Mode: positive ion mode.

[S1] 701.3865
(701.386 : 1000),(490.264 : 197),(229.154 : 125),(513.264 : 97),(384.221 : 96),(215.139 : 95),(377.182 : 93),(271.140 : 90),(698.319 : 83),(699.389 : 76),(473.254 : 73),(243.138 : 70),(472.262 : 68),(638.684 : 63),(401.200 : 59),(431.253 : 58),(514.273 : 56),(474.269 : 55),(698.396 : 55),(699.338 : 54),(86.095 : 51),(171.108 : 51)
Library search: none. Candidate ion formulas, none certain: C41H51F2N4O4+ (73% of fragment height); C38H52F3N4O5+ (73% of fragment height). Elutes at 230 s.

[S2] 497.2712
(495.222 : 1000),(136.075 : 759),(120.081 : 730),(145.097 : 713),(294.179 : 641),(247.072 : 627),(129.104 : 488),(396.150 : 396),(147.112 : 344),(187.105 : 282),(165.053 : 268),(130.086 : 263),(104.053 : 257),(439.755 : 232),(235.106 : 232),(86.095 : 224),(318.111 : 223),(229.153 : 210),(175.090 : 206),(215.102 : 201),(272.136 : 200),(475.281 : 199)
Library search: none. Formula: undetermined. By mass alone: 145.097 C6H13N2O2+, 130.086 C6H12NO2+, 120.081 C8H10N+. Elutes at 240 s.

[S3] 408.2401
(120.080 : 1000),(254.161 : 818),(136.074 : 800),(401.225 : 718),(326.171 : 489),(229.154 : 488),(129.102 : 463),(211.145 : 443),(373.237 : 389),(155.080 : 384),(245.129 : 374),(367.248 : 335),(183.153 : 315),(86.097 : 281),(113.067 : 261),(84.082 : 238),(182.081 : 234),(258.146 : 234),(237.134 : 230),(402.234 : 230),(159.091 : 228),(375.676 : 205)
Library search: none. Formula: undetermined. By mass alone: 159.091 C10H11N2+, 129.102 C6H13N2O+, 120.080 C8H10N+, 86.097 C5H12N+. Elutes at 231 s.

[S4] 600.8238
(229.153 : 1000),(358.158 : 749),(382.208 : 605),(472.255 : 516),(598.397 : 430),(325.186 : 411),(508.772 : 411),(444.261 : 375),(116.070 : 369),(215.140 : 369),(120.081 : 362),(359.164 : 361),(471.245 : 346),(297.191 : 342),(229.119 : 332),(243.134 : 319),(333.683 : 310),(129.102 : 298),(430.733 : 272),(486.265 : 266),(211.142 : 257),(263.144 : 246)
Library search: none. Formula: undetermined. By mass alone: 129.102 C6H13N2O+, 116.070 C5H10NO2+. Elutes at 229 s.

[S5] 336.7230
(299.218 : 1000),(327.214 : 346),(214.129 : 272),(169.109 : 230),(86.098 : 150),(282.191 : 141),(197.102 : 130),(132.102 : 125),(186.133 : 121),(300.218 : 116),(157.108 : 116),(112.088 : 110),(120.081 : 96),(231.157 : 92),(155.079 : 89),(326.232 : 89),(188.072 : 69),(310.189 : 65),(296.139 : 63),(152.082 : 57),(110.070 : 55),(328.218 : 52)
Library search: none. Formula: undetermined. By mass alone: 132.102 C6H14NO2+. Elutes at 233 s.

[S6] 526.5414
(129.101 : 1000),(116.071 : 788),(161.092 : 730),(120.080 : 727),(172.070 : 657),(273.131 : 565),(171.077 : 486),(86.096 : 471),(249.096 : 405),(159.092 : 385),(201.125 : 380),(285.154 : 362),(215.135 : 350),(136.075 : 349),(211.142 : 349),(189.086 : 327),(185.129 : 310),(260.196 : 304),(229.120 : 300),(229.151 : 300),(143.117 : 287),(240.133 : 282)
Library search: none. Formula: undetermined. By mass alone: 161.092 C6H13N2O3+, 143.117 C7H15N2O+, 136.075 C8H10NO+, 120.080 C8H10N+, 116.071 C5H10NO2+, 86.096 C5H12N+. Elutes at 230 s.

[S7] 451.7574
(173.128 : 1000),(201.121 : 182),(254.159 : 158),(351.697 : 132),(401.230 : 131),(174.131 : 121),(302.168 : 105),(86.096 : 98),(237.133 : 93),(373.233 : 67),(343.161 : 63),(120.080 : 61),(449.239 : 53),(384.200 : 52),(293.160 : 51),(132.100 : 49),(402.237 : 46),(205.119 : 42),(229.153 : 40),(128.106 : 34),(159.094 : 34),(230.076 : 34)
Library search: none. Formula: undetermined. By mass alone: 173.128 C8H17N2O2+, 120.080 C8H10N+, 86.096 C5H12N+. Elutes at 235 s.

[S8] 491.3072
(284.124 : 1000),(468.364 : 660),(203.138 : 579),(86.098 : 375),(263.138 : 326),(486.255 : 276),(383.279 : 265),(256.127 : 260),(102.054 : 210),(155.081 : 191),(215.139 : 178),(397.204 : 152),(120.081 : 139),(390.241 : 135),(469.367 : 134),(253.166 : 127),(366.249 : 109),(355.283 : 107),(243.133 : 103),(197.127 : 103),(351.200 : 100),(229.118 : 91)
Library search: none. Formula: undetermined. By mass alone: 155.081 C7H11N2O2+, 120.081 C8H10N+. Elutes at 240 s.

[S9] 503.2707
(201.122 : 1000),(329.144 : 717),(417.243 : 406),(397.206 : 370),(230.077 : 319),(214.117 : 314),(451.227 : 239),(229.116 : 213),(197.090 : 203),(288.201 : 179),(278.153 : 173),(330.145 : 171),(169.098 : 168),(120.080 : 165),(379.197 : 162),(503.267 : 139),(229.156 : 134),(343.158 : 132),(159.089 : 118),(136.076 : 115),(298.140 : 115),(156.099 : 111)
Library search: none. Formula: undetermined. By mass alone: 136.076 C8H10NO+, 120.080 C8H10N+. Elutes at 240 s.

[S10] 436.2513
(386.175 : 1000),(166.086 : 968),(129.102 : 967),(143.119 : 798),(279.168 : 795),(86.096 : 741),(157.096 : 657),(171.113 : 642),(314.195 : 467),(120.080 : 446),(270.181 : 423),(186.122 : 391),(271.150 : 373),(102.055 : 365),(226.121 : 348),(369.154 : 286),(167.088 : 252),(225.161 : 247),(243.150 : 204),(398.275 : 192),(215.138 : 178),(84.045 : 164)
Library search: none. Formula: undetermined. By mass alone: 171.113 C8H15N2O2+, 166.086 C9H12NO2+, 129.102 C6H13N2O+, 120.080 C8H10N+, 102.055 C4H8NO2+, 86.096 C5H12N+. Elutes at 241 s.

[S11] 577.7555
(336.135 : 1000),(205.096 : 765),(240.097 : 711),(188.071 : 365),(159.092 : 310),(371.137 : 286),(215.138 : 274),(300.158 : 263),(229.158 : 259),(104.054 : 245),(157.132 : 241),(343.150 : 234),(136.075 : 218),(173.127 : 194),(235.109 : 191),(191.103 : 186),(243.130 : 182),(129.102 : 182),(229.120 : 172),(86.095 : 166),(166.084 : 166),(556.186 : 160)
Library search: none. Formula: undetermined. By mass alone: 136.075 C8H10NO+, 129.102 C6H13N2O+. Elutes at 233 s.

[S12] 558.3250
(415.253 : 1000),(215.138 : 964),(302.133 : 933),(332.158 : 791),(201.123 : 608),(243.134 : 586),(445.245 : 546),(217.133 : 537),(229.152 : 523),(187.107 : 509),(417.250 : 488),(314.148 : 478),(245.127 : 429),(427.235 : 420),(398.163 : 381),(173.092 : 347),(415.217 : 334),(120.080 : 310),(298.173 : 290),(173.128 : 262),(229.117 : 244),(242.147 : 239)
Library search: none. Formula: undetermined. By mass alone: 173.128 C8H17N2O2+, 173.092 C7H13N2O3+. Elutes at 240 s.

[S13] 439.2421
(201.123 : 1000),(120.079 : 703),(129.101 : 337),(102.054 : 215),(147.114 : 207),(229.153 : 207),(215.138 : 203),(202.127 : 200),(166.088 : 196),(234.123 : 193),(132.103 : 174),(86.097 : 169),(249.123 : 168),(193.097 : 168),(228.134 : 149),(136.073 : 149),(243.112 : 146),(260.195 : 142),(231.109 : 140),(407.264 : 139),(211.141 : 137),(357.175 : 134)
Ion formula probably C22H35N2O7+. A better scan would help confirm this. Elutes at 231 s.

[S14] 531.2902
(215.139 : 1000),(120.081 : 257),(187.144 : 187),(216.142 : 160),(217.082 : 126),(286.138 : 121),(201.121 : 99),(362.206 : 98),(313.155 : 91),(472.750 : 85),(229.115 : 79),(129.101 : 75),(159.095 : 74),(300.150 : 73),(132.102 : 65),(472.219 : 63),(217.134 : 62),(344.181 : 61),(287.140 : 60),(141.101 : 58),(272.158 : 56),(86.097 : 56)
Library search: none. Formula: undetermined. By mass alone: 132.102 C6H14NO2+, 120.081 C8H10N+, 86.097 C5H12N+. Elutes at 232 s.

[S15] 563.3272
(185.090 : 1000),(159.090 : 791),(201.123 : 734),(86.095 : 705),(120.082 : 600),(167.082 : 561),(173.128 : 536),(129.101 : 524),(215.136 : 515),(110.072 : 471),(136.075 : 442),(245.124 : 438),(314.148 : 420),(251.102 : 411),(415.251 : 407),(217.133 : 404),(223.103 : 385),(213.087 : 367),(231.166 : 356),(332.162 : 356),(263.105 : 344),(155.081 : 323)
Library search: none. Formula: undetermined. By mass alone: 173.128 C8H17N2O2+, 167.082 C8H11N2O2+, 155.081 C7H11N2O2+. Elutes at 228 s.

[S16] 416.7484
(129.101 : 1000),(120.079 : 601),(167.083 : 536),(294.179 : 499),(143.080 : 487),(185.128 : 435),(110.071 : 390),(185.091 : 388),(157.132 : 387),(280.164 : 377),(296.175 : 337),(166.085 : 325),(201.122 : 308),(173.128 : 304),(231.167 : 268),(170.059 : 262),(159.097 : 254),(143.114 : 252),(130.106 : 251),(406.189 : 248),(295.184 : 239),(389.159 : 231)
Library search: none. Formula: undetermined. By mass alone: 173.128 C8H17N2O2+, 110.071 C5H8N3+. Elutes at 230 s.

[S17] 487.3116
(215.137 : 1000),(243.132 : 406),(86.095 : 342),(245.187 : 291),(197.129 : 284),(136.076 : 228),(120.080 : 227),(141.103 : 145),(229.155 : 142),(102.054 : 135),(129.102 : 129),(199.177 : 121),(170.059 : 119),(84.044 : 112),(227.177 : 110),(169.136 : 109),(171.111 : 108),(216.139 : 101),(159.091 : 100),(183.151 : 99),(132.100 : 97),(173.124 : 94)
The ion is C23H43N4O7+. A better scan would help confirm this. Elutes at 245 s.

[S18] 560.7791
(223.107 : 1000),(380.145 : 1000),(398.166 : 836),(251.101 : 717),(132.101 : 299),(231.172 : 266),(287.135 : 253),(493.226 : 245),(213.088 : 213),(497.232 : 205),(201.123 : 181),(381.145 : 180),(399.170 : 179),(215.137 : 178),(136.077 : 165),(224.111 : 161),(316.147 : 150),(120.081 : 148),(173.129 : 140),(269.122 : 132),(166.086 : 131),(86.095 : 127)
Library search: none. Formula: undetermined. By mass alone: 166.086 C9H12NO2+. Elutes at 244 s.

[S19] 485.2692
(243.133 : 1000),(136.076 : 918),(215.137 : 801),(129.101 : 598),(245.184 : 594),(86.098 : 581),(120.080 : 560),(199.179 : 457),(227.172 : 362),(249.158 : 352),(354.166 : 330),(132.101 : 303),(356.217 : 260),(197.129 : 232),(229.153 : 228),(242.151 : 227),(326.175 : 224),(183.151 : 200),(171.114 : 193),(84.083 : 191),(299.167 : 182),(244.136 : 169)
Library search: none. Formula: undetermined. By mass alone: 136.076 C8H10NO+, 132.101 C6H14NO2+, 120.080 C8H10N+. Elutes at 234 s.

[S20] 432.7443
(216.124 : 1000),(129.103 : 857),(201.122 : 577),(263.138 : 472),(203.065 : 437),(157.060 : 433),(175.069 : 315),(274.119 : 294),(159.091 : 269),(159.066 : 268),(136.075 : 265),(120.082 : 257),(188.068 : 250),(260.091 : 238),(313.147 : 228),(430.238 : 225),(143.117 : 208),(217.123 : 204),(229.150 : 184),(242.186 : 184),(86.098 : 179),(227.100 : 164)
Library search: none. Formula: undetermined. By mass alone: 157.060 C6H9N2O3+, 143.117 C7H15N2O+, 136.075 C8H10NO+. Elutes at 229 s.

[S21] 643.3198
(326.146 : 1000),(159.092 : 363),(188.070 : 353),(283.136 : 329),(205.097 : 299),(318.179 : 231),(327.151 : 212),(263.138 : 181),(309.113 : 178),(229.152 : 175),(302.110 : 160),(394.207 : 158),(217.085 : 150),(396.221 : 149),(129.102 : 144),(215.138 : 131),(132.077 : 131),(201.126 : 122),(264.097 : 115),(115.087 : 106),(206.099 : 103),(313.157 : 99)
Ion formula probably C30H43N8O8+. Confidence 0.51. Elutes at 243 s.
Annotated peaks: 394.207 C18H28N5O5+; 326.146 C13H20N5O5+; 318.179 C15H22N6O2+•; 309.113 C20H13N4+; 302.110 C12H18N2O7+•; 264.097 C12H14N3O4+; 263.138 C14H19N2O3+; 205.097 C11H13N2O2+; 201.126 C12H15N3+•; 188.070 C11H10NO2+; 159.092 C10H11N2+; 132.077 C4H10N3O2+; 129.102 C6H13N2O+; 115.087 C5H11N2O+

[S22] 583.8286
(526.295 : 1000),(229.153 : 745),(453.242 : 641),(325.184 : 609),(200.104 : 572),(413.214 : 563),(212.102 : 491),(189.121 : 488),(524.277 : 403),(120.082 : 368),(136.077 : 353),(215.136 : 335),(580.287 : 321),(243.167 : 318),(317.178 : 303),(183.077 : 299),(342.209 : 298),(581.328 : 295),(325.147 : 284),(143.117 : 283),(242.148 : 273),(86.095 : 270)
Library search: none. Formula: undetermined. Elutes at 236 s.

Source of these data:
Sample origin: Homo sapiens
Acquired on: maXis
Study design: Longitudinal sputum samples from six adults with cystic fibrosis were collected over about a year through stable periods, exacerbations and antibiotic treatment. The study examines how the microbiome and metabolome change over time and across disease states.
Clinical group: cystic fibrosis
Extract: ethyl acetate and methanol
Method: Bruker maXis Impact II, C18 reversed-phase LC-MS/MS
Material: sputum
Project: Longitudinal CF Sputum Samples
